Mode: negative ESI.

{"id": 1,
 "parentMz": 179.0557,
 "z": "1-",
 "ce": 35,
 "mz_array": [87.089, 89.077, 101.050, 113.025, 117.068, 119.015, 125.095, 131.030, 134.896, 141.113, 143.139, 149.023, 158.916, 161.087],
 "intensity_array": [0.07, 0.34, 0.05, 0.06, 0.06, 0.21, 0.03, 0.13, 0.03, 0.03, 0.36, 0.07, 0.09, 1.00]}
Best ion formula, uncertain: C6H11O6-. A better scan would help confirm this. Much of the strong signal is not assigned to this ion. Observed at 33.3 min.

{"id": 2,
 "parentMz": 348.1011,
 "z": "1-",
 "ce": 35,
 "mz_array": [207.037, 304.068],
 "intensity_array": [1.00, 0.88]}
[M-H]- of C16H19N3O4S; a weak lead is Ampicillin, CC1(C)SC2C(NC(=O)C(N)c3ccccc3)C(=O)N2C1C(=O)O or something close to it. A better scan would help confirm this. Observed at 33.5 min.
Ranked candidates for C16H19N3O4S [M-H]-: Ampicillin, CC1(C)SC2C(NC(=O)C(N)c3ccccc3)C(=O)N2C1C(=O)O: 0.56; CC1(C)SC2CN(NC(=O)Cc3ccccc3)C(=O)N2C1C(=O)O: 0.06; Penicillin T, CC1(C)SC2C(NC(=O)Cc3ccc(N)cc3)C(=O)N2C1C(=O)O: 0.06; cephradine, CC1=C(C(=O)O)N2C(=O)C(NC(=O)C(N)C3=CCC=CC3)C2SC1: 0.04; other: 0.28

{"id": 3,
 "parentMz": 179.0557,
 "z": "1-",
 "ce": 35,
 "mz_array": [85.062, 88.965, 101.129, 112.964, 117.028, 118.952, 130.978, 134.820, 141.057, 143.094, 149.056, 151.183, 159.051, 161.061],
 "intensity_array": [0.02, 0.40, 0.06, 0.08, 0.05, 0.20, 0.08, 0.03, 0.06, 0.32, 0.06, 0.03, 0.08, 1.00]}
Best ion formula, uncertain: C6H11O6-. A better scan would help confirm this. Much of the strong signal is not assigned to this ion. Observed at 33.4 min.

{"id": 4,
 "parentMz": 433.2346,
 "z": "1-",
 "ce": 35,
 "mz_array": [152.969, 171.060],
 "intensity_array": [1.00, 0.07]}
Best ion formula, uncertain: C21H38O7P-. A better scan would help confirm this. Much of the strong signal is not assigned to this ion. Observed at 33.4 min.

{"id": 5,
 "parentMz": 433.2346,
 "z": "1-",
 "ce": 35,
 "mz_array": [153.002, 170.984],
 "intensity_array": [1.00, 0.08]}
Best ion formula, uncertain: C21H38O7P-. A better scan would help confirm this. Much of the strong signal is not assigned to this ion. Observed at 33.6 min.

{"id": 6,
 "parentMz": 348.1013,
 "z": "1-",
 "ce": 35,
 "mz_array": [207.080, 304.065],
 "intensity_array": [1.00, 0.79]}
Best ion formula, uncertain: C16H18N3O4S-. A better scan would help confirm this. Observed at 33.4 min.

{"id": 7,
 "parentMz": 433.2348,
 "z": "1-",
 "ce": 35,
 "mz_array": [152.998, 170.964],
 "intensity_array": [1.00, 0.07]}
Best ion formula, uncertain: C21H38O7P-. Much of the strong signal is not assigned to this ion. Observed at 33.6 min.

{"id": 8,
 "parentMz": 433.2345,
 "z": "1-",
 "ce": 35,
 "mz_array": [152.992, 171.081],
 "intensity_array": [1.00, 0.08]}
Best ion formula, uncertain: C21H38O7P-. A better scan would help confirm this. Much of the strong signal is not assigned to this ion. Observed at 33.5 min.

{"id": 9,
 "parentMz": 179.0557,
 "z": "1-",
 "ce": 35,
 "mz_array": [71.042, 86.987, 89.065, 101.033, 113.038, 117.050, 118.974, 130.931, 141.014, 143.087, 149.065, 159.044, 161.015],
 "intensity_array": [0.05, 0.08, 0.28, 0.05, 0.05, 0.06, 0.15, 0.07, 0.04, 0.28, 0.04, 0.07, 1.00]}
Best ion formula, uncertain: C6H11O6-. A better scan would help confirm this. Much of the strong signal is not assigned to this ion. Observed at 33.2 min.

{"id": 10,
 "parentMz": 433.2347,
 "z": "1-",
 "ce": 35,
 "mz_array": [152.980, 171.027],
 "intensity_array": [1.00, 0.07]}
Best ion formula, uncertain: C21H38O7P-. A better scan would help confirm this. Much of the strong signal is not assigned to this ion. Observed at 33.6 min.

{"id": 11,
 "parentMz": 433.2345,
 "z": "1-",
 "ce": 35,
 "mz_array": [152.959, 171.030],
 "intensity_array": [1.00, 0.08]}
Tentatively the lipid LPA 18:2 (C21H39O7P, [M-H]-). A better scan would help confirm this. Observed at 33.6 min.
Annotated peaks: 152.959 = C2H2O6P-

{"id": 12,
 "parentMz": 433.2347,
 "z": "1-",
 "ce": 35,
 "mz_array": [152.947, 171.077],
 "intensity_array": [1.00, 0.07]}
Best ion formula, uncertain: C21H38O7P-. A better scan would help confirm this. Much of the strong signal is not assigned to this ion. Observed at 33.7 min.

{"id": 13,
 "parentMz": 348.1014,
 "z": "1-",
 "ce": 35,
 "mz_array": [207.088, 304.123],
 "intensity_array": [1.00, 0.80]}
Best ion formula, uncertain: C16H18N3O4S-. A better scan would help confirm this. Much of the strong signal is not assigned to this ion. Observed at 33.2 min.

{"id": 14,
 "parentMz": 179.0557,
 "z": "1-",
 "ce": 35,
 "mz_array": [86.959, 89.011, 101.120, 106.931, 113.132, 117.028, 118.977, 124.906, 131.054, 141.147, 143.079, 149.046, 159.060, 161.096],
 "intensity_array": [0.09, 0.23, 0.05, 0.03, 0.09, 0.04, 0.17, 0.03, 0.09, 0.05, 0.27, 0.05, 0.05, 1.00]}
Best ion formula, uncertain: C6H11O6-. A better scan would help confirm this. Much of the strong signal is not assigned to this ion. Observed at 33.3 min.

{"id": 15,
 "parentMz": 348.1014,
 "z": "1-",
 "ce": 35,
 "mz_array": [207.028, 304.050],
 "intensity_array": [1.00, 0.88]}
[M-H]- of C16H19N3O4S; a weak lead is Ampicillin, CC1(C)SC2C(NC(=O)C(N)c3ccccc3)C(=O)N2C1C(=O)O or something close to it. A better scan would help confirm this. Observed at 33.1 min.
Ranked candidates for C16H19N3O4S [M-H]-: Ampicillin, CC1(C)SC2C(NC(=O)C(N)c3ccccc3)C(=O)N2C1C(=O)O: 0.56; CC1(C)SC2CN(NC(=O)Cc3ccccc3)C(=O)N2C1C(=O)O: 0.06; Penicillin T, CC1(C)SC2C(NC(=O)Cc3ccc(N)cc3)C(=O)N2C1C(=O)O: 0.06; cephradine, CC1=C(C(=O)O)N2C(=O)C(NC(=O)C(N)C3=CCC=CC3)C2SC1: 0.04; other: 0.28

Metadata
Listed for the study as a whole: Jatropha curcas, blank sample
Mass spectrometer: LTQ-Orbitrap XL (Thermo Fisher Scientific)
Run details: dev stage: stage 2; isolate: KDRI2022_SE15_JC0002; organism: Jatropha curcas; tissue: fruit
Project: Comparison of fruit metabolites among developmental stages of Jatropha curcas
